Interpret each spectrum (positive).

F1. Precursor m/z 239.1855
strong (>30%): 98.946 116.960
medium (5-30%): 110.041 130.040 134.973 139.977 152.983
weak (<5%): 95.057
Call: Reads as inorganic or metal-containing ion. It comes off at 4.7 min.

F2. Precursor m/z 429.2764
strong (>30%): 429.277 [C25H37N2O4+ (precursor)]
medium (5-30%): 387.227 [C22H31N2O4+ loss of C3H6]
weak (<5%): 110.044 129.075 158.095 231.107 343.168 388.232
Call: Best ion formula, uncertain: C25H37N2O4+. It comes off at 4.4 min.

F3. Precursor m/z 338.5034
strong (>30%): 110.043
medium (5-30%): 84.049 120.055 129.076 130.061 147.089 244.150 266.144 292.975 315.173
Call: No confident match or formula. It comes off at 4.6 min.

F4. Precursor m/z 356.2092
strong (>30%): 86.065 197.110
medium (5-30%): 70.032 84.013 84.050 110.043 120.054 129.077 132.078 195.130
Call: Unassigned. It comes off at 3.1 min.

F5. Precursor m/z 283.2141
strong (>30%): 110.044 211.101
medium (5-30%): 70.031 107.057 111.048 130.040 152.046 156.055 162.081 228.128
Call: No annotation. It comes off at 4.2 min.

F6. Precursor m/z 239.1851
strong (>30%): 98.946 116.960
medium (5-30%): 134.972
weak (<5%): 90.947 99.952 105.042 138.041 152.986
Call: Reads as inorganic or metal-containing ion. It comes off at 4.7 min.

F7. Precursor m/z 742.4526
strong (>30%): 155.059 183.130 211.127 231.155 233.113 [C9H17N2O5+] 324.218 441.302 742.451 [C38H60N7O8+ (precursor)]
medium (5-30%): 399.196 [C27H27O3+] 625.370 [C33H49N6O6+ loss of C5H11NO2]
Call: Best ion formula, uncertain: C38H60N7O8+. The call may need more than this one scan. It comes off at 3.5 min.
Ranked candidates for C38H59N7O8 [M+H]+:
- CCC(C)C(NC(=O)C(NC(=O)C1CCCN1C(=O)C(Cc1ccccc1)NC(=O)C1CCCN1C(=O)CN)C(C)CC)C(=O)NC(C(=O)O)C(C)C, p=11%
- CCC(C)C(NC(=O)C1CCCN1C(=O)C(Cc1ccccc1)NC(=O)C1CCCN1C(=O)CN)C(=O)NC(CC(C)C)C(=O)NC(C(=O)O)C(C)C, p=6%
- other, p=83%

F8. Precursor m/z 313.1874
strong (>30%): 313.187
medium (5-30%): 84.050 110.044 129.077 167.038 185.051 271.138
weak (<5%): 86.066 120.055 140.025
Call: No confident match or formula. It comes off at 3.8 min.

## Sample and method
Organism: Paenibacillus
MS platform: impact HD
Time: 48 h
Material: bacterial culture extract
Medium: Nutrient Broth
Treatment: no additive
Dataset: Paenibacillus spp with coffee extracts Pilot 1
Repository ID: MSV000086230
